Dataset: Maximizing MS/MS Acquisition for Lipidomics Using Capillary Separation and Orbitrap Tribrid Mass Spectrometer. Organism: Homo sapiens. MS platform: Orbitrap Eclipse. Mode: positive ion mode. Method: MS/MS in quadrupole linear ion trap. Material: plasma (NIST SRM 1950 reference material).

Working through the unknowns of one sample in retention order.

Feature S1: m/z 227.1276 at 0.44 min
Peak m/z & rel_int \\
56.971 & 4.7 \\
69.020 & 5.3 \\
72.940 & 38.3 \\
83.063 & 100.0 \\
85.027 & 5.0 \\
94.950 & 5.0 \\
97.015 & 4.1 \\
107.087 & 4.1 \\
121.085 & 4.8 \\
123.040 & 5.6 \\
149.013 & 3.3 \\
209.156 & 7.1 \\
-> Ion formula C12H19O4+; adduct and structure open. A better scan would help confirm this. Some main peaks are unassigned, so the spectrum may be mixed.

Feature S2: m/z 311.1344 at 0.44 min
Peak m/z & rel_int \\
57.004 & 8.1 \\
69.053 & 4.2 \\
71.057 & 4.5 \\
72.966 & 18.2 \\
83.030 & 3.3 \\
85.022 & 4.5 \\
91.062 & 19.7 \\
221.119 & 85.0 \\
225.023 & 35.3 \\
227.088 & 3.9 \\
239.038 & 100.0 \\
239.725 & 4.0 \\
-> Likely siloxane background ion. A better scan would help confirm this.

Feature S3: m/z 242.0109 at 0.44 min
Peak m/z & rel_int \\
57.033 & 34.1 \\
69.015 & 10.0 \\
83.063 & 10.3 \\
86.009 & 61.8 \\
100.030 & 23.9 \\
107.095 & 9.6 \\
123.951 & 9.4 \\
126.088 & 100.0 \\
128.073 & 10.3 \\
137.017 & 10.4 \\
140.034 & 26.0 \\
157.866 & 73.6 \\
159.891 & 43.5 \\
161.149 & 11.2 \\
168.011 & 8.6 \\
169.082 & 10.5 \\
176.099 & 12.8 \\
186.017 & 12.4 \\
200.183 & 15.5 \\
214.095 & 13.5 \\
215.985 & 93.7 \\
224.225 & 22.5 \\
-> Unknown.

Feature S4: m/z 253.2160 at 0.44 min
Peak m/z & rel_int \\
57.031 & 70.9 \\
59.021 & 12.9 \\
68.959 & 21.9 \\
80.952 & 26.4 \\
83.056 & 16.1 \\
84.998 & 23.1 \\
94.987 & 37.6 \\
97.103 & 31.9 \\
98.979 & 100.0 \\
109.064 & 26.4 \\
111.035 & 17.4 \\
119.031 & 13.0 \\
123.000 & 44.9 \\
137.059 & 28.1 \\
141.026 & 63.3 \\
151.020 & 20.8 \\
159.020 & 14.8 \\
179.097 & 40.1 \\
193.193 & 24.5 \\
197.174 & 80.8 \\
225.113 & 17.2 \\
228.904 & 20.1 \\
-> Best ion formula, uncertain: C16H29O2+. Some main peaks are unassigned, so the spectrum may be mixed.

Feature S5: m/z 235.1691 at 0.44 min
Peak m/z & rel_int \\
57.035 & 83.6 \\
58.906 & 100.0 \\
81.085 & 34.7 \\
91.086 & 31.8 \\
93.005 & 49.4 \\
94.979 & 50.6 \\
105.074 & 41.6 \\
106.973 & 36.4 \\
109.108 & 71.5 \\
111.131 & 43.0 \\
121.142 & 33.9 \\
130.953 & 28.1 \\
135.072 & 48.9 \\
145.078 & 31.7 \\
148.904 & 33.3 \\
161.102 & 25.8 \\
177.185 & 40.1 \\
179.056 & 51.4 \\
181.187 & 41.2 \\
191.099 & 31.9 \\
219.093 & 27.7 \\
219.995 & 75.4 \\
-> Best ion formula, uncertain: C15H23O2+. Some main peaks are unassigned, so the spectrum may be mixed.

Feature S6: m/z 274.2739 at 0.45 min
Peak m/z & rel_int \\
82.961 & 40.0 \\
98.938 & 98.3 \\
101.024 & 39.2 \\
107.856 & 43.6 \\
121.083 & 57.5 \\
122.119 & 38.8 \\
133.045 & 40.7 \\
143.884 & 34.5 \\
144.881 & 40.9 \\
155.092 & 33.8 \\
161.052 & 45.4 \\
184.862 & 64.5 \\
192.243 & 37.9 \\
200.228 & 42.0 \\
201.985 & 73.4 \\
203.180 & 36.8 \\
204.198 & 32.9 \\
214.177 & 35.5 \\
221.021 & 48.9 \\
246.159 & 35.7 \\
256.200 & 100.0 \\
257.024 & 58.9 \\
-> Best ion formula, uncertain: C16H36NO2+.

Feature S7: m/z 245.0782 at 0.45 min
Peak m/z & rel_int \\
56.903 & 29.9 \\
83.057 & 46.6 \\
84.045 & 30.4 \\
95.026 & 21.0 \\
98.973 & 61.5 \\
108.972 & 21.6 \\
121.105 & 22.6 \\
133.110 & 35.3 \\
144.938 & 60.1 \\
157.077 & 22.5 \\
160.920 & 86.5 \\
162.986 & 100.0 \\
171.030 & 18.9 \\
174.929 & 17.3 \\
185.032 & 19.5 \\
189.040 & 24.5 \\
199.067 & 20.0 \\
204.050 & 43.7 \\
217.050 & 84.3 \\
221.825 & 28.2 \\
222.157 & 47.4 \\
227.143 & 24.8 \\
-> No annotation.

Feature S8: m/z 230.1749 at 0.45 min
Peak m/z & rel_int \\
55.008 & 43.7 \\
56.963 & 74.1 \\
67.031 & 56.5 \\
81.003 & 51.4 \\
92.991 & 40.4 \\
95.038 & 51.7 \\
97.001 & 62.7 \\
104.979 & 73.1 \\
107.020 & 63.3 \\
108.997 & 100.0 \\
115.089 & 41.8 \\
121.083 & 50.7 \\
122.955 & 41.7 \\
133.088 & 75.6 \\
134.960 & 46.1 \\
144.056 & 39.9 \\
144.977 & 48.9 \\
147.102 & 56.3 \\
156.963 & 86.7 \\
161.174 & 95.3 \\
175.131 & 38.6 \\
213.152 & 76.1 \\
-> Best ion formula, uncertain: C12H24NO3+. Some main peaks are unassigned, so the spectrum may be mixed.

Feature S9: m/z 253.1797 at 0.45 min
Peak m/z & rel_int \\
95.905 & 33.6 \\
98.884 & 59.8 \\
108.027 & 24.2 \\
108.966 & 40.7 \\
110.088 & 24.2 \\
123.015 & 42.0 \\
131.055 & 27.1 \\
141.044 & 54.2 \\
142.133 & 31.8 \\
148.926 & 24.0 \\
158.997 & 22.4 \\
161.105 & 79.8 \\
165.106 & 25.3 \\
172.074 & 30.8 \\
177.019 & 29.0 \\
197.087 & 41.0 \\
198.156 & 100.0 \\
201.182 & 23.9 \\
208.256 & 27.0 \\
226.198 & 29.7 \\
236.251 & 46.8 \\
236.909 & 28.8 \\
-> No annotation.

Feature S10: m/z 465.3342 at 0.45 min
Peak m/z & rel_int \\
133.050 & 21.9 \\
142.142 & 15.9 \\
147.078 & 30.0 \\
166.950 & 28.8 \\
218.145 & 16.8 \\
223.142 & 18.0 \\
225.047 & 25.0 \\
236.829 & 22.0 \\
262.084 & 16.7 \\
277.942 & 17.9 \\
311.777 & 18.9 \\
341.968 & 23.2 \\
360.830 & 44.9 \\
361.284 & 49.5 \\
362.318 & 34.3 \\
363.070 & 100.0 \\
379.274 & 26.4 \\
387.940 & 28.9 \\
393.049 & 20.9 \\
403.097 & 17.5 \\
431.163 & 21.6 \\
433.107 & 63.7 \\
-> Best ion formula, uncertain: C26H50KO4+. This ion alone may not settle the call. Some main peaks are unassigned, so the spectrum may be mixed.

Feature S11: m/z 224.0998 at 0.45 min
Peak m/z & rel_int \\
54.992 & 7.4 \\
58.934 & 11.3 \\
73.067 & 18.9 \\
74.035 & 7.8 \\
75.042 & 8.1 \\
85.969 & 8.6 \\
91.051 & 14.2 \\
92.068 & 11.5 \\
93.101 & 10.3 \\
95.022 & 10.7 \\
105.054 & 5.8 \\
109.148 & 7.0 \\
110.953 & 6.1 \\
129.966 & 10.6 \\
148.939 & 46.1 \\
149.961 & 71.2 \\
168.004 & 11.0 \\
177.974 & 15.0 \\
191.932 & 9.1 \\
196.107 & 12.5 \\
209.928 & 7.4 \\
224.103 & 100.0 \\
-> No annotation.

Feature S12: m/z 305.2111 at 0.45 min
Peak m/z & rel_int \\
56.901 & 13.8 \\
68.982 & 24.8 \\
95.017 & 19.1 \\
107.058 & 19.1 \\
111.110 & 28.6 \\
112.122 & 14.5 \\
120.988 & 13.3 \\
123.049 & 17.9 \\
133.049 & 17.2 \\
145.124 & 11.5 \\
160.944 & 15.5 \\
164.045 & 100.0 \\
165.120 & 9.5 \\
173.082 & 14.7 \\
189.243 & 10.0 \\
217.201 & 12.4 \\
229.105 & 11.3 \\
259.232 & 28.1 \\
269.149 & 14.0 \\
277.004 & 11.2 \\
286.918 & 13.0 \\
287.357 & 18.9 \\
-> Best ion formula, uncertain: C19H29O3+. Some main peaks are unassigned, so the spectrum may be mixed.

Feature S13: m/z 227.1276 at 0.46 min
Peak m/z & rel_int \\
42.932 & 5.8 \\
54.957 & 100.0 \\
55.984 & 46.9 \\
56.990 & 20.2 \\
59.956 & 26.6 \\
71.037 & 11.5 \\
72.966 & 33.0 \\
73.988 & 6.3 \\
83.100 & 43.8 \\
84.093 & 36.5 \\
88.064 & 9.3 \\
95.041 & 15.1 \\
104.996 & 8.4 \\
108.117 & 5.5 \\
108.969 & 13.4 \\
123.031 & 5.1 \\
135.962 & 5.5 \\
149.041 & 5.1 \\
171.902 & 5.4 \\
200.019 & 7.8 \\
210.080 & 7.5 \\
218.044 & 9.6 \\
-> Ion formula C12H19O4+; adduct and structure open. A better scan would help confirm this. Some main peaks are unassigned, so the spectrum may be mixed.

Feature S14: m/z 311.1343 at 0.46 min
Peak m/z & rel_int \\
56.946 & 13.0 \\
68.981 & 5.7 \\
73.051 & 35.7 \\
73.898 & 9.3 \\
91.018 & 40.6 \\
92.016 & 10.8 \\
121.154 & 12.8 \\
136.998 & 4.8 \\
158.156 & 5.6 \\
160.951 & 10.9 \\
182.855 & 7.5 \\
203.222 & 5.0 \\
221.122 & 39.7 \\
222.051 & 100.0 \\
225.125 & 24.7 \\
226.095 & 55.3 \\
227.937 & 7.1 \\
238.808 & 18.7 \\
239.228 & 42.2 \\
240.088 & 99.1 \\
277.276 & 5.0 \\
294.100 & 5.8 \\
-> Likely siloxane background ion. A better scan would help confirm this.

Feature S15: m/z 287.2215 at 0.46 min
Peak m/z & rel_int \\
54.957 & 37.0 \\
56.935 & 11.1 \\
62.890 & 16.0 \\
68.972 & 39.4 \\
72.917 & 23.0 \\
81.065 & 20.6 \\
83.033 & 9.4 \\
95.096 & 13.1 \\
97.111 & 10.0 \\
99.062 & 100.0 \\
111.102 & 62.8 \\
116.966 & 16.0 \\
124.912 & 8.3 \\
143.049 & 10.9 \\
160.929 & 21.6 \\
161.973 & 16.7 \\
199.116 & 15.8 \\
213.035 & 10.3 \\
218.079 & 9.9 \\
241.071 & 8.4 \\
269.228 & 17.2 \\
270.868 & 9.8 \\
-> Best ion formula, uncertain: C16H31O4+. Some main peaks are unassigned, so the spectrum may be mixed.
